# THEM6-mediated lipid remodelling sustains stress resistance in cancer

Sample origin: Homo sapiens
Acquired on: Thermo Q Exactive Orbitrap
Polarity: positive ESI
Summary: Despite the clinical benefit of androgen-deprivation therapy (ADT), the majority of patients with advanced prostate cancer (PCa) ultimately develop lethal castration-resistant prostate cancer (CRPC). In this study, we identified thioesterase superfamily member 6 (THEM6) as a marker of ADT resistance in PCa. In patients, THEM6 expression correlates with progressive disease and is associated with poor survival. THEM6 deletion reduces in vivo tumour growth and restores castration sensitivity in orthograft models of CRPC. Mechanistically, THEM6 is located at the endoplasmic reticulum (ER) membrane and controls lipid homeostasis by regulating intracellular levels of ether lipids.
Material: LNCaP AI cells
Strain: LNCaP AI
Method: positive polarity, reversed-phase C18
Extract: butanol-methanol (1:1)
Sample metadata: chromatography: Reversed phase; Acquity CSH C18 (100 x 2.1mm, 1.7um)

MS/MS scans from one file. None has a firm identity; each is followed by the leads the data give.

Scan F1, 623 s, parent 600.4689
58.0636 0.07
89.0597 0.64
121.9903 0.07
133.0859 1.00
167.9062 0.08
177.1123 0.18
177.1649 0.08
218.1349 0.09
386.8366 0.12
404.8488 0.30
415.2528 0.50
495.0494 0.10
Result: [M+NH4]+ of C30H62O10; probably Polidocanol, CCCCCCCCCCCCOCCOCCOCCOCCOCCOCCOCCOCCOCCO or a near isomer. (p = 0.86).
Possible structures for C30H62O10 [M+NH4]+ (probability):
Polidocanol, CCCCCCCCCCCCOCCOCCOCCOCCOCCOCCOCCOCCOCCO (86%)
not listed (14%)
Peak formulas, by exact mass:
89.0597: C4H9O2+
133.0859: C6H13O3+
177.1123: C8H17O4+
177.1649: C13H21+
415.2528: C18H39O10+ (C12H27N lost)

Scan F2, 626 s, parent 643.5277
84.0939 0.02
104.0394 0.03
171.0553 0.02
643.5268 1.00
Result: The ion is C39H72NaO5+. This ion alone may not settle the call.

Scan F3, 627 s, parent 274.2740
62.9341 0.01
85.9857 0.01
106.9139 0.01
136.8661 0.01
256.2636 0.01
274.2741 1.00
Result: The ion is C16H36NO2+.

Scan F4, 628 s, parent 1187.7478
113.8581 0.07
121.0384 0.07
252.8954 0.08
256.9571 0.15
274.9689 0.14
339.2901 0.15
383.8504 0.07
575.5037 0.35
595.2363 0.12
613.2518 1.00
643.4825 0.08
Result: Best ion formula, uncertain: C61H114NaO16P2+. This ion alone may not settle the call. Some main peaks are unassigned, so the spectrum may be mixed.

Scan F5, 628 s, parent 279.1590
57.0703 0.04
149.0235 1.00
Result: Tentatively Dibutyl phthalate, CCCCOC(=O)c1ccccc1C(=O)OCCCC or a related isomer (C16H22O4, [M+H]+). Class: Benzene and substituted derivatives. (p = 0.67).
Possible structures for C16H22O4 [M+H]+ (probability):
Dibutyl phthalate, CCCCOC(=O)c1ccccc1C(=O)OCCCC (67%)
Diisobutyl phthalate, CC(C)COC(=O)c1ccccc1C(=O)OCC(C)C (9%)
not listed (24%)
Peak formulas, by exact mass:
149.0235: C8H5O3+ (C8H18O lost)

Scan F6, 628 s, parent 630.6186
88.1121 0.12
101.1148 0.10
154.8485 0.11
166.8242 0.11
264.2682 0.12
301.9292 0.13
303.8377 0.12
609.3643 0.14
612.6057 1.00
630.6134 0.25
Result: Reads as inorganic or metal-containing ion. (p = 0.65)

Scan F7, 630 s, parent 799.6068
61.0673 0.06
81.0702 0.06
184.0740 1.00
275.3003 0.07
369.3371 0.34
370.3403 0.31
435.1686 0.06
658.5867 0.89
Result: The ion is C45H85NO8P+. Class: Glycerophospholipids. What was isolated is the M+1 isotope of that ion. (p = 0.90)

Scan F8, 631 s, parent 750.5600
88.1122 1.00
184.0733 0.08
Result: By mass alone: 88.1122 C5H14N+. Tentative formulas, best first: C47H77NO4P+ (66% of fragment height).

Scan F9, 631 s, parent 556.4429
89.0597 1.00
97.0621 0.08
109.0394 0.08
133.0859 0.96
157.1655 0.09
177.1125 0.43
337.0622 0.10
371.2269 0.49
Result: [M+NH4]+ of C28H58O9; probably Octaethylene glycol monododecyl ether, CCCCCCCCCCCCOCCOCCOCCOCCOCCOCCOCCOCCO or a near isomer. Class: Organooxygen compounds. (p = 0.75).
Possible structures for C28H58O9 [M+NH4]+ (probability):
Octaethylene glycol monododecyl ether, CCCCCCCCCCCCOCCOCCOCCOCCOCCOCCOCCOCCO (75%)
not listed (25%)
Peak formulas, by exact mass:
89.0597: C4H9O2+
133.0859: C6H13O3+
177.1125: C8H17O4+
371.2269: C16H35O9+ (C12H27N lost)

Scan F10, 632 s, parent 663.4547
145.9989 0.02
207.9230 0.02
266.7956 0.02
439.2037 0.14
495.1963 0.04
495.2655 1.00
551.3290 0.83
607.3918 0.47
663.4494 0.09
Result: [M+H]+ of C42H63O4P, probably Tris(2,4-di-tert-butylphenyl)phosphate, CC(C)(C)c1ccc(OP(=O)(Oc2ccc(C(C)(C)C)cc2C(C)(C)C)Oc2ccc(C(C)(C)C)cc2C(C)(C)C)c(C(C)(C)C)c1. Class: Organic phosphoric acids and derivatives. (p = 0.80).
Possible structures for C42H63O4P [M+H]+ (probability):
Tris(2,4-di-tert-butylphenyl)phosphate, CC(C)(C)c1ccc(OP(=O)(Oc2ccc(C(C)(C)C)cc2C(C)(C)C)Oc2ccc(C(C)(C)C)cc2C(C)(C)C)c(C(C)(C)C)c1 (80%)
tris(3,5-ditert-butylphenyl) phosphate, CC(C)(C)c1cc(OP(=O)(Oc2cc(C(C)(C)C)cc(C(C)(C)C)c2)Oc2cc(C(C)(C)C)cc(C(C)(C)C)c2)cc(C(C)(C)C)c1 (4%)
not listed (16%)
Peak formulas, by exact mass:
439.2037: C26H32O4P+
495.2655: C30H40O4P+ (C12H24 lost)
551.3290: C34H48O4P+ (C8H16 lost)
607.3918: C38H56O4P+ (C4H8 lost)
663.4494: C42H64O4P+ (precursor)

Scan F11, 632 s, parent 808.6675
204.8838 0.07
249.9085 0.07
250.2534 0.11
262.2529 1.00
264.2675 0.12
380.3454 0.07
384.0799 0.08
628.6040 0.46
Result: Tentatively the lipid HexCer 42:3;O2 (C48H89NO8, [M+H]+). (p = 0.64).
Peak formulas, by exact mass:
250.2534: C17H32N+
262.2529: C18H32N+
628.6040: C42H78NO2+ (C6H12O6 lost)

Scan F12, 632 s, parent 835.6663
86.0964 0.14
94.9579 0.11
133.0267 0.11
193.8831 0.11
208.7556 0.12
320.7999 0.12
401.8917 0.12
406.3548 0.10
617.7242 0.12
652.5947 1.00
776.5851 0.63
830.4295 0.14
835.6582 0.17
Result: Probably SM 42:2;O2, C47H93N2O6P, as [M+Na]+.

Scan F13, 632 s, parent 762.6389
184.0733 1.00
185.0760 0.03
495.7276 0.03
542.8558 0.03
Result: Probably PC O-35:0, C43H88NO7P, as [M+H]+. (p = 0.81).
Peak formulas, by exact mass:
184.0733: C5H15NO4P+

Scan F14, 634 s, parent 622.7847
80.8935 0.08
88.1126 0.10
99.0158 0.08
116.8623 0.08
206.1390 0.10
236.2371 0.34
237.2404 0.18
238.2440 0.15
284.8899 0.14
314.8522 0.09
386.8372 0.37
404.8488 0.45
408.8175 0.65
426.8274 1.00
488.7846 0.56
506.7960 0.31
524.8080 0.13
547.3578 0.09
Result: Reads as inorganic or metal-containing ion. (p = 0.80)

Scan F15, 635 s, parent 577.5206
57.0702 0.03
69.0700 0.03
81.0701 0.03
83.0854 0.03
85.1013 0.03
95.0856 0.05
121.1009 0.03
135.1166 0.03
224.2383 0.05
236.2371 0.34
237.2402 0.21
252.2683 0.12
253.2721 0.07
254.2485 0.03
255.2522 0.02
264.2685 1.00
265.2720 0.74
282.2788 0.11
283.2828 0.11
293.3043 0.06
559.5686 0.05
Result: The ion is C37H69O4+. A better scan would help confirm this. Some main peaks are unassigned, so the spectrum may be mixed.

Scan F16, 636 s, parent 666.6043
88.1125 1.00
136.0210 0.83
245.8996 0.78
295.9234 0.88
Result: Best ion formula, uncertain: C41H80NO5+. A better scan would help confirm this. Some main peaks are unassigned, so the spectrum may be mixed.

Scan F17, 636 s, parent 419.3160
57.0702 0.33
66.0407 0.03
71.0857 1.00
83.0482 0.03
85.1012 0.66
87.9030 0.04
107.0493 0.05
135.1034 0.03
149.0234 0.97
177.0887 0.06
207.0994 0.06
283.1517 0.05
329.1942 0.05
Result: Tentative formulas, best first: C26H43O4+ (69% of fragment height). Top candidate: [M+H]+ of C26H42O4. Under C26H43O4+: fragments: 149.0234 C8H5O3+, 107.0493 C7H7O+, 85.1012 C6H13+, 71.0857 C5H11+, 57.0702 C4H9+. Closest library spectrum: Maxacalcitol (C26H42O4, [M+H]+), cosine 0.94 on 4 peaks; too weak to name it.

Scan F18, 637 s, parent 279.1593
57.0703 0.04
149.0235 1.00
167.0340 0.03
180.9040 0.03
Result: Ion C16H23O4+, likely [M+H]+ of C16H22O4; structure open. Class: Benzene and substituted derivatives. (p = 0.77).
Possible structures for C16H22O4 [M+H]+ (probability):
Dibutyl phthalate, CCCCOC(=O)c1ccccc1C(=O)OCCCC (47%)
Octyl hydrogen phthalate, CCCCCCCCOC(=O)c1ccccc1C(=O)O (11%)
Diisobutyl phthalate, CC(C)COC(=O)c1ccccc1C(=O)OCC(C)C (6%)
Butyl isobutyl phthalate, CCCCOC(=O)c1ccccc1C(=O)OCC(C)C (4%)
not listed (32%)
Peak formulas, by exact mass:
149.0235: C8H5O3+ (C8H18O lost)

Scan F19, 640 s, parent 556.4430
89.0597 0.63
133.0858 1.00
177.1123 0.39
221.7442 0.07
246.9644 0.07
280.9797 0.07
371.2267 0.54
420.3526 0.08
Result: [M+NH4]+ of C28H58O9; probably Octaethylene glycol monododecyl ether, CCCCCCCCCCCCOCCOCCOCCOCCOCCOCCOCCOCCO or a near isomer. Class: Organooxygen compounds. (p = 0.75).
Possible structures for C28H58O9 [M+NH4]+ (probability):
Octaethylene glycol monododecyl ether, CCCCCCCCCCCCOCCOCCOCCOCCOCCOCCOCCOCCO (75%)
not listed (25%)
Peak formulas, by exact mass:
89.0597: C4H9O2+
133.0858: C6H13O3+
177.1123: C8H17O4+
371.2267: C16H35O9+ (C12H27N lost)

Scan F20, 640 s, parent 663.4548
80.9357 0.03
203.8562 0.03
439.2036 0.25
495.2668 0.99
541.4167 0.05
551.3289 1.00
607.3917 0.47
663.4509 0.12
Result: [M+H]+ of C42H63O4P, probably Tris(2,4-di-tert-butylphenyl)phosphate, CC(C)(C)c1ccc(OP(=O)(Oc2ccc(C(C)(C)C)cc2C(C)(C)C)Oc2ccc(C(C)(C)C)cc2C(C)(C)C)c(C(C)(C)C)c1. (p = 0.80).
Possible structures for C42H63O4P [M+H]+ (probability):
Tris(2,4-di-tert-butylphenyl)phosphate, CC(C)(C)c1ccc(OP(=O)(Oc2ccc(C(C)(C)C)cc2C(C)(C)C)Oc2ccc(C(C)(C)C)cc2C(C)(C)C)c(C(C)(C)C)c1 (80%)
tris(3,5-ditert-butylphenyl) phosphate, CC(C)(C)c1cc(OP(=O)(Oc2cc(C(C)(C)C)cc(C(C)(C)C)c2)Oc2cc(C(C)(C)C)cc(C(C)(C)C)c2)cc(C(C)(C)C)c1 (4%)
not listed (16%)
Peak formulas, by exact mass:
439.2036: C26H32O4P+
495.2668: C30H40O4P+ (C12H24 lost)
551.3289: C34H48O4P+ (C8H16 lost)
607.3917: C38H56O4P+ (C4H8 lost)
663.4509: C42H64O4P+ (precursor)

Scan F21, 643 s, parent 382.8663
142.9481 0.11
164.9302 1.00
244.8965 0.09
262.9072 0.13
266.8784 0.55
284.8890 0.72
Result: Reads as inorganic or metal-containing ion. (p = 0.80)

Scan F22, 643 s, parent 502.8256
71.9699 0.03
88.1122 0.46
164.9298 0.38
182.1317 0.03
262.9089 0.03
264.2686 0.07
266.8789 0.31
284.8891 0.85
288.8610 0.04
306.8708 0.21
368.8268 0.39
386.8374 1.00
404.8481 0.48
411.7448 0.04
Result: Reads as inorganic or metal-containing ion. (p = 0.80)
